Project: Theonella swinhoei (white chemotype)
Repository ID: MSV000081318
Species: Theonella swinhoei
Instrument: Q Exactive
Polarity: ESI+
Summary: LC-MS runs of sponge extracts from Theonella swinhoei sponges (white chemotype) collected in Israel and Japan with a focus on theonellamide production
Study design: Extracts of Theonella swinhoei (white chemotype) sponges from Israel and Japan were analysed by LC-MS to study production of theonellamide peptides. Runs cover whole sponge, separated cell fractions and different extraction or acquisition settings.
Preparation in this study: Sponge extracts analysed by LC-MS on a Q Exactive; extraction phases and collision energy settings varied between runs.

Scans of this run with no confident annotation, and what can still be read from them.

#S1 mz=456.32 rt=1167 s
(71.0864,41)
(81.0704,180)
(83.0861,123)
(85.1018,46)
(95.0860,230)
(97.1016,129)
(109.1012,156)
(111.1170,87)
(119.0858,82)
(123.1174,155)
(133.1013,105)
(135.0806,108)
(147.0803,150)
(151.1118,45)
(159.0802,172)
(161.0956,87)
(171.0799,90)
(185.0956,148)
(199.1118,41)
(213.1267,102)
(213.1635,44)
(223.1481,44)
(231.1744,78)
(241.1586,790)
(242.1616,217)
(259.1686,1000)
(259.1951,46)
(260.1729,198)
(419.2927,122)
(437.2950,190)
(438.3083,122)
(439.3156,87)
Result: Small ions: 135.0806 C9H11O+, 133.1013 C10H13+, 123.1174 C9H15+, 119.0858 C9H11+, 111.1170 C8H15+, 109.1012 C8H13+, 97.1016 C7H13+, 95.0860 C7H11+, 83.0861 C6H11+, 81.0704 C6H9+.

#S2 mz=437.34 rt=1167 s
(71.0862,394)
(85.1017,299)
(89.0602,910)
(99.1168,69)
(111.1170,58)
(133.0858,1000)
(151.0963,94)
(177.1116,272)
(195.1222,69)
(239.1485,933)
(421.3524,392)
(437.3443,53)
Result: Small ions: 111.1170 C8H15+, 99.1168 C7H15+, 89.0602 C4H9O2+, 85.1017 C6H13+, 71.0862 C5H11+.

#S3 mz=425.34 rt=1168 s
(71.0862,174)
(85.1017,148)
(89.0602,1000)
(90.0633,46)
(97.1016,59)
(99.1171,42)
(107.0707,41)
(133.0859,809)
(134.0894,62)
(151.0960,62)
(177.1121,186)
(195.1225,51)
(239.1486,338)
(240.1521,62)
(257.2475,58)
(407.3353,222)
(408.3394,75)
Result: Small ions: 97.1016 C7H13+, 89.0602 C4H9O2+, 85.1017 C6H13+, 71.0862 C5H11+.

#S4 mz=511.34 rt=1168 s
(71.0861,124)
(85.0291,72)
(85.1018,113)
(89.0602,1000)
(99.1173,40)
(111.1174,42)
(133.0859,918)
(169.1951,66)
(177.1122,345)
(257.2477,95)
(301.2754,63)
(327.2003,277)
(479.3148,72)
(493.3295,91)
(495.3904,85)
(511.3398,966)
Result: Small ions: 169.1951 C12H25+, 89.0602 C4H9O2+, 85.1018 C6H13+, 85.0291 C4H5O2+, 71.0861 C5H11+.

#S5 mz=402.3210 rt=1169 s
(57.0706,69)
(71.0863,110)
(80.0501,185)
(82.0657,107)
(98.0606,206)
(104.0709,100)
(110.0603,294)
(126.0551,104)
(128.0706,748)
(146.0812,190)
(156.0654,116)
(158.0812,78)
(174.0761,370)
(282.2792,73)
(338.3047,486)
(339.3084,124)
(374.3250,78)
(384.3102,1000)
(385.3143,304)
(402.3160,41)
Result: Small ions: 146.0812 C6H12NO3+, 128.0706 C6H10NO2+, 126.0551 C6H8NO2+, 110.0603 C6H8NO+, 104.0709 C4H10NO2+, 98.0606 C5H8NO+, 82.0657 C5H8N+, 80.0501 C5H6N+, 71.0863 C5H11+, 57.0706 C4H9+.

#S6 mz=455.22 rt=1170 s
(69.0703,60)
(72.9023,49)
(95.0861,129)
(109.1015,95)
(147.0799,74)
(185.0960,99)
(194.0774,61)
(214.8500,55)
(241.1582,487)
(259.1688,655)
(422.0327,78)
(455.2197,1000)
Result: Small ions: 109.1015 C8H13+, 95.0861 C7H11+, 69.0703 C5H9+.

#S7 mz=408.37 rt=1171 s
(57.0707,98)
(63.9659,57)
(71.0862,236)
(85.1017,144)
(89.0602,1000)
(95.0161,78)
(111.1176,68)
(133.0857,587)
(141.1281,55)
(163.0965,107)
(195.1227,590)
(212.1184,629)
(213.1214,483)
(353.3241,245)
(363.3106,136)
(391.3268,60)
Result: Small ions: 141.1281 C9H17O+, 111.1176 C8H15+, 89.0602 C4H9O2+, 85.1017 C6H13+, 71.0862 C5H11+, 57.0707 C4H9+.

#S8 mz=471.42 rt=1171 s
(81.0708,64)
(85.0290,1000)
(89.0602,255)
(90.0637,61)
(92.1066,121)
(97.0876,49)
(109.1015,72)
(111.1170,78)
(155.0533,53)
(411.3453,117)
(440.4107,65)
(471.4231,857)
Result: Small ions: 111.1170 C8H15+, 109.1015 C8H13+, 89.0602 C4H9O2+, 85.0290 C4H5O2+.

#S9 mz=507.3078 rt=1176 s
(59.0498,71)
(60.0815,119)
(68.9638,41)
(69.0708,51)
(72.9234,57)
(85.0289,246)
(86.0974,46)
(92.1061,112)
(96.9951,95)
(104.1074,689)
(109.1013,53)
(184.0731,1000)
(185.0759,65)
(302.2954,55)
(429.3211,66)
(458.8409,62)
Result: Small ions: 109.1013 C8H13+, 104.1074 C5H14NO+, 85.0289 C4H5O2+, 60.0815 C3H10N+, 59.0498 C3H7O+.

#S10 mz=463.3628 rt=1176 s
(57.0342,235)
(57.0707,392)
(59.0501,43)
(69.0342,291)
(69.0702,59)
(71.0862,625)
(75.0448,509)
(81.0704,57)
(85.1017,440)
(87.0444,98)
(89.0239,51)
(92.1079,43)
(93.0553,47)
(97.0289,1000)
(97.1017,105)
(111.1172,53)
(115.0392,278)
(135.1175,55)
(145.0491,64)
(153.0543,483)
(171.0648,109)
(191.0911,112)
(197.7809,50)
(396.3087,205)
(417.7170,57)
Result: Small ions: 135.1175 C10H15+, 115.0392 C5H7O3+, 111.1172 C8H15+, 97.1017 C7H13+, 97.0289 C5H5O2+, 89.0239 C3H5O3+, 87.0444 C4H7O2+, 85.1017 C6H13+, 81.0704 C6H9+, 75.0448 C3H7O2+, 71.0862 C5H11+, 69.0702 C5H9+, 69.0342 C4H5O+, 57.0707 C4H9+, 57.0342 C3H5O+.

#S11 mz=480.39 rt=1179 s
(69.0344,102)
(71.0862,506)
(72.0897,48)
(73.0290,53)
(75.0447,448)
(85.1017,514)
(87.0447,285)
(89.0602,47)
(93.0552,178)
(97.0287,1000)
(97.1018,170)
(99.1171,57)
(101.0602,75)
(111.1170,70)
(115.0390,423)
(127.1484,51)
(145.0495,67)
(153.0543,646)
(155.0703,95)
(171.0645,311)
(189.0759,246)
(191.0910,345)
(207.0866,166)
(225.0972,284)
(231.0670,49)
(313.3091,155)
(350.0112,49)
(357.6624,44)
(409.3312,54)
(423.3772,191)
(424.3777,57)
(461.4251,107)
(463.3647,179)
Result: Small ions: 127.1484 C9H19+, 115.0390 C5H7O3+, 111.1170 C8H15+, 101.0602 C5H9O2+, 99.1171 C7H15+, 97.1018 C7H13+, 97.0287 C5H5O2+, 93.0552 C3H9O3+, 87.0447 C4H7O2+, 85.1017 C6H13+, 75.0447 C3H7O2+, 73.0290 C3H5O2+, 71.0862 C5H11+.

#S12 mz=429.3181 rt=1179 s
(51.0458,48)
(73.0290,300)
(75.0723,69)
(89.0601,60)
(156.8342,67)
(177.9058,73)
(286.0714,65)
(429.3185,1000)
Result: Small ions: 89.0601 C4H9O2+, 73.0290 C3H5O2+.

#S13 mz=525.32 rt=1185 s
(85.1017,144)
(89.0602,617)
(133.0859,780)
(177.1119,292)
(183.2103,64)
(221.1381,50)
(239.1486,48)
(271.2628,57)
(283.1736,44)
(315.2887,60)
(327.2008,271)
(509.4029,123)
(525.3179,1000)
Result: Small ions: 89.0602 C4H9O2+, 85.1017 C6H13+.

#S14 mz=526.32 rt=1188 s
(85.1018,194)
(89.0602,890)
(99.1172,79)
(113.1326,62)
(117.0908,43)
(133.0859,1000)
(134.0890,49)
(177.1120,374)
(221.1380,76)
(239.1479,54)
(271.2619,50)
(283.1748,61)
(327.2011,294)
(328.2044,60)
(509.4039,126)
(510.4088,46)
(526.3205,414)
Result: Small ions: 113.1326 C8H17+, 99.1172 C7H15+, 89.0602 C4H9O2+, 85.1018 C6H13+.

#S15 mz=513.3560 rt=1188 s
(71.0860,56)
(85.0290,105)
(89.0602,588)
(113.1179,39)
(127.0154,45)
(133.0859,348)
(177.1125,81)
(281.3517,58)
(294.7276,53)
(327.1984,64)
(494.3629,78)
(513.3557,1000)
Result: Small ions: 89.0602 C4H9O2+, 85.0290 C4H5O2+, 71.0860 C5H11+.

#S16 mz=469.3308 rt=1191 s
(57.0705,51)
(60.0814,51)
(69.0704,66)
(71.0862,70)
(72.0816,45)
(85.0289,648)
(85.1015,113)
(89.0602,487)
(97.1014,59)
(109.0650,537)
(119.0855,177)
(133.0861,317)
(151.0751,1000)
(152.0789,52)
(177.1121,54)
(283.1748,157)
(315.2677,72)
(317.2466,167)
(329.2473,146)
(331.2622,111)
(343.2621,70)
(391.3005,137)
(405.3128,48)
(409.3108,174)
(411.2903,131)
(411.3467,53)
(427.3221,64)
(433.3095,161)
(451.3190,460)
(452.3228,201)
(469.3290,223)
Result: Small ions: 133.0861 C6H13O3+, 119.0855 C9H11+, 109.0650 C7H9O+, 97.1014 C7H13+, 89.0602 C4H9O2+, 85.1015 C6H13+, 85.0289 C4H5O2+, 71.0862 C5H11+, 69.0704 C5H9+, 60.0814 C3H10N+, 57.0705 C4H9+.
